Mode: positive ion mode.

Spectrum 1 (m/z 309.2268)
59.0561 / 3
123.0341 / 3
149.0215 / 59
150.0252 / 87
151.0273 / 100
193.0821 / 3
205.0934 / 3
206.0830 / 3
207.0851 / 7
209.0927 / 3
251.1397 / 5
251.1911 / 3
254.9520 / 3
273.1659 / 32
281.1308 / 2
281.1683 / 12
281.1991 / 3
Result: Ion formula probably C15H33O6+. The call may need more than this one scan. Much of the strong signal is not assigned to this ion. Retention time: 0.1 min.

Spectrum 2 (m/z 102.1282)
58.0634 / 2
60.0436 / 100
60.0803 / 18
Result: Likely formula C6H15N ([M+H]+, ion C6H16N+). Much of the strong signal is not assigned to this ion. Retention time: 0.1 min.

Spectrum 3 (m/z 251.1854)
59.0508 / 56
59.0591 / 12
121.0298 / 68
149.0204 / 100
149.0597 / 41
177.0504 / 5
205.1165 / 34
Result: Ion formula probably C12H27O5+. The call may need more than this one scan. Much of the strong signal is not assigned to this ion. Retention time: 0.1 min.

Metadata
Organism: Mus musculus
Material: retinal tissue
Genotype: Abca1/Abcg1 double knockout, rod specific
Time: 1 year old
Study: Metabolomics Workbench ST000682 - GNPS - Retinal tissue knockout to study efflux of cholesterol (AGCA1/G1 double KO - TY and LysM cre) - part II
